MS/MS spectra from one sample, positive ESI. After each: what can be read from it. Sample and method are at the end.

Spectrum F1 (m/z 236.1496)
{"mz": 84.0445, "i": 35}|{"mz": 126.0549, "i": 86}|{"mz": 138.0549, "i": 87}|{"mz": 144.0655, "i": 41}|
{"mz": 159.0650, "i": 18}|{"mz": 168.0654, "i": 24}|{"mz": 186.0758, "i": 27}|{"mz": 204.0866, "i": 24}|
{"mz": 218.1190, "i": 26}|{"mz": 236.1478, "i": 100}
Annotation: Formula: undetermined. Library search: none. Retention time: 0.7 min.

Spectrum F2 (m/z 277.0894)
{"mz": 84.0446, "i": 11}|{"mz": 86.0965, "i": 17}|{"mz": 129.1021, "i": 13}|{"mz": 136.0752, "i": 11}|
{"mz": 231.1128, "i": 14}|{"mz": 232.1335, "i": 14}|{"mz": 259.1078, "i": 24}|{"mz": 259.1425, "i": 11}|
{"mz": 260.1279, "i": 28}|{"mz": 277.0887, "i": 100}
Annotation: Fragments with one fitting formula: 129.1021 C6H13N2O+, 86.0965 C5H12N+, 84.0446 C4H6NO+. Formula: undetermined. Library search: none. Retention time: 0.7 min.

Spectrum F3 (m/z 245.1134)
{"mz": 83.0856, "i": 4} [C6H11+]|{"mz": 100.1120, "i": 100} [C6H14N+]|{"mz": 101.1153, "i": 13}|{"mz": 117.1386, "i": 7}|
{"mz": 186.0998, "i": 6}|{"mz": 209.1648, "i": 22}|{"mz": 210.1676, "i": 9}|{"mz": 227.1754, "i": 10}|
{"mz": 228.1780, "i": 7}|{"mz": 245.1119, "i": 22} [precursor]
Annotation: Likely Palythine, COC1=C(NCC(=O)O)CC(O)(CO)CC1=N (C10H16N2O5, [M+H]+). Confidence 0.71. Retention time: 0.7 min.
Candidates for C10H16N2O5 [M+H]+, with the chance of each: Palythine, COC1=C(NCC(=O)O)CC(O)(CO)CC1=N 0.71; other 0.29

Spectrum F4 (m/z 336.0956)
{"mz": 75.0443, "i": 38} [C3H7O2+]|{"mz": 81.0337, "i": 8} [C5H5O+]|{"mz": 85.0285, "i": 8} [C4H5O2+]|{"mz": 93.0546, "i": 100} [C3H9O3+]|
{"mz": 99.0442, "i": 7} [C5H7O2+]|{"mz": 109.0284, "i": 18} [C6H5O2+]|{"mz": 127.0390, "i": 27} [C6H7O3+]|{"mz": 191.0007, "i": 40} [C6H7O5S+]|
{"mz": 209.0113, "i": 21} [C6H9O6S+]|{"mz": 265.0374, "i": 12} [C9H13O7S+]
Annotation: Tentatively O=S(=O)(O)CC1OC(OCC(O)CO)C(O)C(O)C1O or a related isomer (C9H18O10S, [M+NH4]+). Likely class: Glycerolipids. Confidence 0.67. Retention time: 0.7 min.
Candidates for C9H18O10S [M+NH4]+, with the chance of each: O=S(=O)(O)CC1OC(OCC(O)CO)C(O)C(O)C1O 0.67; O=S(=O)(O)CC1OC(OC(CO)CO)C(O)C(O)C1O 0.09; other 0.24

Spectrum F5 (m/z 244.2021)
{"mz": 100.0756, "i": 3} [C5H10NO+]|{"mz": 100.1120, "i": 82} [C6H14N+]|{"mz": 117.1385, "i": 5} [C6H17N2+]|{"mz": 128.0706, "i": 5} [C6H10NO2+]|
{"mz": 209.1648, "i": 30} [C12H21N2O+]|{"mz": 227.1754, "i": 23} [C12H23N2O2+]|{"mz": 244.2018, "i": 100} [precursor]
Annotation: [M+H]+ of C12H25N3O2; best candidate, uncertain: N'-(6-aminohexyl)hexanediamide, NCCCCCCNC(=O)CCCCC(N)=O. Confidence 0.52. Retention time: 0.7 min.
Candidates for C12H25N3O2 [M+H]+, with the chance of each: N'-(6-aminohexyl)hexanediamide, NCCCCCCNC(=O)CCCCC(N)=O 0.52; other 0.48

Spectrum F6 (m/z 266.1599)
{"mz": 103.0389, "i": 26} [C4H7O3+]|{"mz": 104.1069, "i": 7}|{"mz": 138.1274, "i": 6}|{"mz": 180.1377, "i": 7}|
{"mz": 198.1122, "i": 18} [C10H16NO3+]|{"mz": 230.1013, "i": 7}|{"mz": 234.0969, "i": 10}|{"mz": 248.0893, "i": 12}|
{"mz": 248.1104, "i": 12}|{"mz": 266.1576, "i": 100} [precursor]
Annotation: Ion formula probably C11H24NO6+. The call may need more than this one scan. Confidence 0.56. Retention time: 0.7 min.

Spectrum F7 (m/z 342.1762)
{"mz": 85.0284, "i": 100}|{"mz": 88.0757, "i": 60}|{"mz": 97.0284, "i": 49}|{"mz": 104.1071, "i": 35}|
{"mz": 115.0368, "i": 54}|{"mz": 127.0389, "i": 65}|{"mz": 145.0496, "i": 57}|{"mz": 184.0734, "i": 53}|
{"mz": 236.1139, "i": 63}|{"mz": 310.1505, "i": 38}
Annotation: Mass differences fit CH4O to 310.1505. Fragments with one fitting formula: 127.0389 C6H7O3+, 104.1071 C5H14NO+, 97.0284 C5H5O2+, 88.0757 C4H10NO+, 85.0284 C4H5O2+. Formula: undetermined. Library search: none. Retention time: 0.7 min.

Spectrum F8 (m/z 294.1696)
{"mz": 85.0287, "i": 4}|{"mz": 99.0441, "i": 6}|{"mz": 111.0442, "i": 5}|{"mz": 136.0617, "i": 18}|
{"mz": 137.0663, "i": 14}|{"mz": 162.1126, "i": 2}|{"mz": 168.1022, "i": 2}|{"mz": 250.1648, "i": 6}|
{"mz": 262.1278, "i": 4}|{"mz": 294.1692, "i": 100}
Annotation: Composition C16H24NO4+; not identified further. This scan alone may not settle the call. Retention time: 0.7 min.

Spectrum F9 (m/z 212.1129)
{"mz": 85.0285, "i": 100} [C4H5O2+]|{"mz": 87.0441, "i": 9} [C4H7O2+]|{"mz": 91.0389, "i": 81} [C3H7O3+]|{"mz": 97.0284, "i": 42} [C5H5O2+]|
{"mz": 99.0441, "i": 17} [C5H7O2+]|{"mz": 127.0389, "i": 65} [C6H7O3+]|{"mz": 145.0495, "i": 82} [C6H9O4+]|{"mz": 159.0650, "i": 10} [C7H11O4+]|
{"mz": 163.0600, "i": 47} [C6H11O5+]|{"mz": 177.0759, "i": 6} [C7H13O5+]
Annotation: Tentatively Methyl beta-galactoside, COC1OC(CO)C(O)C(O)C1O or a related isomer (C7H14O6, [M+NH4]+). Likely class: Organooxygen compounds. Confidence 0.51. Retention time: 0.7 min.
Candidates for C7H14O6 [M+NH4]+, with the chance of each: Methyl beta-galactoside, COC1OC(CO)C(O)C(O)C1O 0.51; 1-(5-hydroxy-4-methoxy-1,3-dioxan-2-yl)ethane-1,2-diol, COC1OC(C(O)CO)OCC1O 0.11; other 0.38

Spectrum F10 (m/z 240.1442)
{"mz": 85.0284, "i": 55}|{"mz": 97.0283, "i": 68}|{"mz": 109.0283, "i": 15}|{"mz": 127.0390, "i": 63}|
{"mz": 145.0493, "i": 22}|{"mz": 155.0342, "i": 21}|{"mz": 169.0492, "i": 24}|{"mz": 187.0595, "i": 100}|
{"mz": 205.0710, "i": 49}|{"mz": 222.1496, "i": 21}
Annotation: Ion formula probably C9H22NO6+. The call may need more than this one scan. Retention time: 0.7 min.

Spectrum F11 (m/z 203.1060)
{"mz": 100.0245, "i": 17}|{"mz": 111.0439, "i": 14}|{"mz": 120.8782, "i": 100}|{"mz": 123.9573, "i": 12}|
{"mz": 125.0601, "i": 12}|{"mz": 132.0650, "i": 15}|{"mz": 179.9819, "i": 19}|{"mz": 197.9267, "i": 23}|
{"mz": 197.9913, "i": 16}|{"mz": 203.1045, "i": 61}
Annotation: Mass differences fit C6H6 to 125.0601. Fragments with one fitting formula: 125.0601 C7H9O2+, 111.0439 C6H7O2+. Formula: undetermined. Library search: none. Retention time: 0.8 min.

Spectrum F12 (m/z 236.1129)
{"mz": 84.0444, "i": 21} [C4H6NO+]|{"mz": 97.0284, "i": 10} [C5H5O2+]|{"mz": 98.0600, "i": 9} [C5H8NO+]|{"mz": 126.0549, "i": 53} [C6H8NO2+]|
{"mz": 138.0549, "i": 100} [C7H8NO2+]|{"mz": 144.0654, "i": 32} [C6H10NO3+]|{"mz": 159.0652, "i": 28} [C7H11O4+]|{"mz": 168.0654, "i": 21} [C8H10NO3+]|
{"mz": 186.0760, "i": 20} [C8H12NO4+]|{"mz": 204.0867, "i": 20} [C8H14NO5+]
Annotation: [M+H]+ of C9H17NO6; probably Methyl 2-acetamido-2-deoxy-glucopyranoside, COC1OC(CO)C(O)C(O)C1NC(C)=O or a near isomer. Likely class: Organooxygen compounds. Confidence 0.77. Retention time: 0.8 min.

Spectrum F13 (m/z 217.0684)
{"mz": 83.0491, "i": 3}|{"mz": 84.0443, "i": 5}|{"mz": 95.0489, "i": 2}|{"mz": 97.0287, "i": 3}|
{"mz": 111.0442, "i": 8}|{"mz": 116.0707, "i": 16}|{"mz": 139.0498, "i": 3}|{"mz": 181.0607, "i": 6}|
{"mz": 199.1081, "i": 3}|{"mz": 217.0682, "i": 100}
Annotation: Fragments with one fitting formula: 139.0498 C6H7N2O2+, 95.0489 C6H7O+, 84.0443 C4H6NO+. Formula: undetermined. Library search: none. Retention time: 0.8 min.

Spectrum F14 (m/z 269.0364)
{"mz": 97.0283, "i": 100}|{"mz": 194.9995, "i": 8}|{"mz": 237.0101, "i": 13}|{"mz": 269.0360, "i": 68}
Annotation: Mass differences fit CH4O to 237.0101. Formula candidates: C16H10ClO2+ 0.63; C15H10O3P+ 0.37. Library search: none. Retention time: 0.9 min.

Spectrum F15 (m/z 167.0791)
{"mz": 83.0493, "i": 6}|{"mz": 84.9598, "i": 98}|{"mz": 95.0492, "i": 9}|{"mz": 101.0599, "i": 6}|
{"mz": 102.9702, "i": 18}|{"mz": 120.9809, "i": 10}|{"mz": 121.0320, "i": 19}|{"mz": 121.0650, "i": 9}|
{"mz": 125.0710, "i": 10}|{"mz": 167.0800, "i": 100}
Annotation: Reads as inorganic or metal-containing ion. Confidence 0.80. Retention time: 0.9 min.

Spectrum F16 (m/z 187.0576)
{"mz": 83.0856, "i": 3}|{"mz": 85.0284, "i": 6} [C4H5O2+]|{"mz": 88.0216, "i": 13}|{"mz": 112.9996, "i": 6}|
{"mz": 123.0416, "i": 10} [C5H8NaO2+]|{"mz": 125.0597, "i": 6}|{"mz": 127.0390, "i": 5} [C6H7O3+]|{"mz": 139.0581, "i": 3}|
{"mz": 141.0481, "i": 3}|{"mz": 187.0576, "i": 100} [precursor]
Annotation: Ion formula probably C6H12NaO5+. Confidence 0.66. Retention time: 0.9 min.

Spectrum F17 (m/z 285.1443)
{"mz": 185.0918, "i": 4} [C8H13N2O3+]|{"mz": 197.0920, "i": 15} [C9H13N2O3+]|{"mz": 225.1235, "i": 5} [C11H17N2O3+ (piece *N=C1CC(O)(CO)CC(NC=CC)=C1OC)]|{"mz": 226.1311, "i": 5} [C11H18N2O3+•]|
{"mz": 239.1024, "i": 6} [C11H15N2O4+]|{"mz": 239.1389, "i": 4} [C12H19N2O3+]|{"mz": 241.0815, "i": 3} [C10H13N2O5+]|{"mz": 252.1103, "i": 5} [C12H16N2O4+•]|
{"mz": 270.1208, "i": 12} [C12H18N2O5+•]|{"mz": 285.1439, "i": 100} [precursor]
Annotation: Likely Palythene, CC=CNC1=C(OC)C(=NCC(=O)O)CC(O)(CO)C1 (C13H20N2O5, [M+H]+). Likely class: Carboxylic acids and derivatives. Confidence 0.73. Retention time: 0.9 min.
Candidates for C13H20N2O5 [M+H]+, with the chance of each: Palythene, CC=CNC1=C(OC)C(=NCC(=O)O)CC(O)(CO)C1 0.73; other 0.27

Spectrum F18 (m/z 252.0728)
{"mz": 104.1067, "i": 3}|{"mz": 127.0383, "i": 4} [C6H7O3+]|{"mz": 136.0617, "i": 42} [C5H6N5+ protonated adenine]|{"mz": 148.0616, "i": 5} [C6H6N5+]|
{"mz": 162.0774, "i": 67} [C7H8N5+]|{"mz": 188.0564, "i": 26} [C8H6N5O+]|{"mz": 192.0514, "i": 30} [C7H6N5O2+ (piece *C(Nc1ncnc2[nH]cnc12)C(=O)O)]|{"mz": 206.0670, "i": 18} [C8H8N5O2+]|
{"mz": 234.0610, "i": 23}|{"mz": 252.0714, "i": 100} [precursor]
Annotation: Likely 2-(9H-purin-6-ylamino)butanedioic acid, O=C(O)CC(Nc1ncnc2[nH]cnc12)C(=O)O (C9H9N5O4, [M+H]+). Likely class: Carboxylic acids and derivatives. Confidence 0.70. Retention time: 0.9 min.
Candidates for C9H9N5O4 [M+H]+, with the chance of each: 2-(9H-purin-6-ylamino)butanedioic acid, O=C(O)CC(Nc1ncnc2[nH]cnc12)C(=O)O 0.70; other 0.30

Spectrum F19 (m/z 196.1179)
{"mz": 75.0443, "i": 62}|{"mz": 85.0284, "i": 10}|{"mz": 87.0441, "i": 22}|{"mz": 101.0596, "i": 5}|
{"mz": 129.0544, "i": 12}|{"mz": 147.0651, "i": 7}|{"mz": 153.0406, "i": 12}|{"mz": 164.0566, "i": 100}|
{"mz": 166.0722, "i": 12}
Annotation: Likely formula C7H14O5 ([M+NH4]+, ion C7H18NO5+). Retention time: 0.9 min.

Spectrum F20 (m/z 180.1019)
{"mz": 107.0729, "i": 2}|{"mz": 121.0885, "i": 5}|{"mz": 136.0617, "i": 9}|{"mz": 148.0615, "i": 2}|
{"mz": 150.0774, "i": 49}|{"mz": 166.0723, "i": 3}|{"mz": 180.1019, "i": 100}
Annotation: Ion formula probably C10H14NO2+. Possibly formed in the source. Retention time: 1.0 min.

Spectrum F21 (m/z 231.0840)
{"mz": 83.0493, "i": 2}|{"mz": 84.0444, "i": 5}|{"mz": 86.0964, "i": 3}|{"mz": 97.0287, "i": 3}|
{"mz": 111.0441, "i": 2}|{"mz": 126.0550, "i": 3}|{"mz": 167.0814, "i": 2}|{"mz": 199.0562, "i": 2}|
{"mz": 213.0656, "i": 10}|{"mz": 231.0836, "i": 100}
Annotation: Fragments with one fitting formula: 167.0814 C8H11N2O2+, 126.0550 C6H8NO2+, 84.0444 C4H6NO+. Formula: undetermined. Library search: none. Retention time: 1.0 min.

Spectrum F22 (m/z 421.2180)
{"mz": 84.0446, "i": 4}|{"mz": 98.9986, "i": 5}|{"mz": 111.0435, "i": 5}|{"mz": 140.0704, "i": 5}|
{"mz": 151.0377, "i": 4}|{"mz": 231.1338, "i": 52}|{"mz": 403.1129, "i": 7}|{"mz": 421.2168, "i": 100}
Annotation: Fragments with one fitting formula: 140.0704 C7H10NO2+, 84.0446 C4H6NO+. Formula: undetermined. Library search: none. Retention time: 1.1 min.

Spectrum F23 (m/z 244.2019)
{"mz": 100.1120, "i": 86} [C6H14N+]|{"mz": 114.0913, "i": 4} [C6H12NO+]|{"mz": 117.1385, "i": 4} [C6H17N2+]|{"mz": 128.0705, "i": 4} [C6H10NO2+]|
{"mz": 209.1647, "i": 29} [C12H21N2O+]|{"mz": 227.1754, "i": 23} [C12H23N2O2+]|{"mz": 244.2017, "i": 100} [precursor]
Annotation: [M+H]+ of C12H25N3O2; best candidate, uncertain: N'-(6-aminohexyl)hexanediamide, NCCCCCCNC(=O)CCCCC(N)=O. Confidence 0.52. Retention time: 1.2 min.
Candidates for C12H25N3O2 [M+H]+, with the chance of each: N'-(6-aminohexyl)hexanediamide, NCCCCCCNC(=O)CCCCC(N)=O 0.52; other 0.48

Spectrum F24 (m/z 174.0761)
{"mz": 86.0602, "i": 5} [C4H8NO+]|{"mz": 96.0444, "i": 7} [C5H6NO+]|{"mz": 100.0392, "i": 44} [C4H6NO2+]|{"mz": 114.0549, "i": 11} [C5H8NO2+]|
{"mz": 128.0705, "i": 17} [C6H10NO2+]|{"mz": 132.0654, "i": 100} [C5H10NO3+]|{"mz": 142.0498, "i": 30} [C6H8NO3+]|{"mz": 156.0654, "i": 8} [C7H10NO3+]|
{"mz": 174.0767, "i": 9} [precursor]
Annotation: Likely formula C7H11NO4 ([M+H]+, ion C7H12NO4+). Confidence 0.90. Retention time: 1.5 min.

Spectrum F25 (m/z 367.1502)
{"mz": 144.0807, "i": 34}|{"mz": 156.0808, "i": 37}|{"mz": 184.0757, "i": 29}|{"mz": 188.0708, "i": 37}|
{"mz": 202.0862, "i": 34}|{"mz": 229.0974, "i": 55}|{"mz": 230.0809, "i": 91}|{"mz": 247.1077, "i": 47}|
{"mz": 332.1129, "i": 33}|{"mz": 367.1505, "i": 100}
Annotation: Mass differences fit H2O + NH3 to 332.1129. Formula candidates: C17H23N2O7+ 0.92. If right, neutral C17H22N2O7, [M+H]+. Assuming C17H23N2O7+: assigned ions: 332.1129 C17H18NO6+, 247.1077 C13H15N2O3+, 230.0809 C13H12NO3+, 229.0974 C13H13N2O2+, 202.0862 C12H12NO2+, 188.0708 C11H10NO2+, 184.0757 C12H10NO+, 156.0808 C11H10N+, 144.0807 C10H10N+. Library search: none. Retention time: 1.5 min.

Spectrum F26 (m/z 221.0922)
{"mz": 130.0650, "i": 17} [C9H8N+]|{"mz": 132.0443, "i": 8} [C8H6NO+]|{"mz": 157.0760, "i": 8} [C10H9N2+]|{"mz": 158.0600, "i": 34} [C10H8NO+]|
{"mz": 175.0865, "i": 100} [C10H11N2O+]|{"mz": 221.0924, "i": 27} [precursor]
Annotation: [M+H]+ of C11H12N2O3; best candidate, uncertain: Oxindolylalanine, NC(CC1C(=O)Nc2ccccc21)C(=O)O. Likely class: Indoles and derivatives. Confidence 0.64. Retention time: 1.9 min.
Candidates for C11H12N2O3 [M+H]+, with the chance of each: Oxindolylalanine, NC(CC1C(=O)Nc2ccccc21)C(=O)O 0.64; O=C(O)C1CC2c3ccccc3NOC2N1 0.04; 2-(3-amino-2-oxo-3,4-dihydro-1H-quinolin-4-yl)acetic acid, NC1C(=O)Nc2ccccc2C1CC(=O)O 0.04; O=C(O)C1CC2(O)c3ccccc3NC2N1 0.03; other 0.25

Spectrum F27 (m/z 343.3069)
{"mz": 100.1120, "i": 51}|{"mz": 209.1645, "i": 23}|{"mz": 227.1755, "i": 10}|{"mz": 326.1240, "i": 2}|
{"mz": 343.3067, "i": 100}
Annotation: Fragments with one fitting formula: 100.1120 C6H14N+. Formula candidates: C18H39N4O2+ 0.33. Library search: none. Retention time: 1.9 min.

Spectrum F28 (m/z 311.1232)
{"mz": 122.0712, "i": 47}|{"mz": 123.0792, "i": 29}|{"mz": 136.0758, "i": 50} [C8H10NO+]|{"mz": 153.1020, "i": 24} [C8H13N2O+]|
{"mz": 165.0545, "i": 20} [C9H9O3+]|{"mz": 265.1188, "i": 19} [C13H17N2O4+]|{"mz": 293.1122, "i": 36} [C14H17N2O5+]|{"mz": 293.1597, "i": 100}|
{"mz": 294.0969, "i": 15} [C14H16NO6+]|{"mz": 311.1230, "i": 91} [precursor]
Annotation: Ion formula probably C14H19N2O6+. Confidence 0.73. Retention time: 1.9 min.

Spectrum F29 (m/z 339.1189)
{"mz": 187.0749, "i": 8} [C12H11O2+]|{"mz": 277.1196, "i": 14}|{"mz": 279.0974, "i": 16} [C13H15N2O5+]|{"mz": 293.1131, "i": 26} [C14H17N2O5+]|
{"mz": 303.0964, "i": 14} [C15H15N2O5+]|{"mz": 321.1075, "i": 72} [C15H17N2O6+]|{"mz": 321.1440, "i": 41}|{"mz": 322.0928, "i": 17} [C15H16NO7+]|
{"mz": 322.1320, "i": 17}|{"mz": 339.1186, "i": 100} [precursor]
Annotation: Likely formula C15H18N2O7 ([M+H]+, ion C15H19N2O7+). Confidence 0.85. Retention time: 1.9 min.

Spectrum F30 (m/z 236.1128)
{"mz": 159.0653, "i": 100} [C7H11O4+]|{"mz": 190.0854, "i": 10}|{"mz": 208.0238, "i": 5}|{"mz": 218.0816, "i": 14}|
{"mz": 218.1176, "i": 16}
Annotation: Likely triacetin, CC(=O)OCC(COC(C)=O)OC(C)=O (C9H14O6, [M+NH4]+). Confidence 0.79. Retention time: 1.9 min.
Candidates for C9H14O6 [M+NH4]+, with the chance of each: triacetin, CC(=O)OCC(COC(C)=O)OC(C)=O 0.79; 1,1-diacetyloxypropan-2-yl acetate, CC(=O)OC(C)C(OC(C)=O)OC(C)=O 0.04; other 0.17

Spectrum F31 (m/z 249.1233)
{"mz": 158.0959, "i": 2} [C11H12N+]|{"mz": 172.0986, "i": 2} [C11H12N2+•]|{"mz": 187.1227, "i": 10} [C12H15N2+]|{"mz": 203.0805, "i": 2} [C11H11N2O2+]|
{"mz": 203.1172, "i": 3} [C12H15N2O+]|{"mz": 205.1330, "i": 2} [C12H17N2O+]|{"mz": 231.0392, "i": 3}|{"mz": 231.0779, "i": 5}|
{"mz": 231.1134, "i": 8} [C13H15N2O2+]|{"mz": 249.1230, "i": 100} [precursor]
Annotation: Likely formula C13H16N2O3 ([M+H]+, ion C13H17N2O3+). Confidence 0.87. Retention time: 2.0 min.

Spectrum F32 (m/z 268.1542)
{"mz": 176.1068, "i": 2} [C11H14NO+]|{"mz": 204.1011, "i": 3} [C12H14NO2+]|{"mz": 208.1333, "i": 3} [C12H18NO2+]|{"mz": 222.1126, "i": 2} [C12H16NO3+]|
{"mz": 222.1479, "i": 3} [C13H20NO2+]|{"mz": 232.0969, "i": 2}|{"mz": 250.1069, "i": 12}|{"mz": 250.1445, "i": 4} [C14H20NO3+]|
{"mz": 251.1016, "i": 2}|{"mz": 268.1543, "i": 100} [precursor]
Annotation: Composition C14H22NO4+; not identified further. Confidence 0.94. Retention time: 2.1 min.

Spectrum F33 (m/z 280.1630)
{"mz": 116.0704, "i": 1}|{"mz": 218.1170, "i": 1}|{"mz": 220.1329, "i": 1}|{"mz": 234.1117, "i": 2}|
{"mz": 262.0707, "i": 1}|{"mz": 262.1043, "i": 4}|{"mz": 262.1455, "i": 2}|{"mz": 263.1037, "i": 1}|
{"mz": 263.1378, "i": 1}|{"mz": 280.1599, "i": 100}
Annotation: Fragments with one fitting formula: 116.0704 C5H10NO2+. Formula: undetermined. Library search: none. Retention time: 2.1 min.

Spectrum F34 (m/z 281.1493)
{"mz": 136.0749, "i": 5} [C8H10NO+]|{"mz": 162.0401, "i": 2}|{"mz": 182.0803, "i": 2} [C9H12NO3+]|{"mz": 221.0909, "i": 2}|
{"mz": 235.1055, "i": 2}|{"mz": 245.1284, "i": 22} [C14H17N2O2+]|{"mz": 263.1013, "i": 6}|{"mz": 263.1372, "i": 21}|
{"mz": 264.1225, "i": 3} [C14H18NO4+]|{"mz": 281.1479, "i": 100} [precursor]
Annotation: Composition C14H21N2O4+; not identified further. This scan alone may not settle the call. Confidence 0.93. Retention time: 2.1 min.

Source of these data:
Source given for the study: environmental samples
Instrument: Q Exactive
Preparation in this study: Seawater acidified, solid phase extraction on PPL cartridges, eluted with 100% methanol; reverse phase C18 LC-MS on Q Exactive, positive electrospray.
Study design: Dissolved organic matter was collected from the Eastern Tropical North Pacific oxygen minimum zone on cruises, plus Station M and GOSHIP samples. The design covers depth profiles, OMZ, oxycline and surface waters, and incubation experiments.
Extract: solid phase extraction (PPL), methanol
Material: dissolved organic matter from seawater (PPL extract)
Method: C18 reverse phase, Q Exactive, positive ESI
Project: Lab ETNP 2017 and 2018
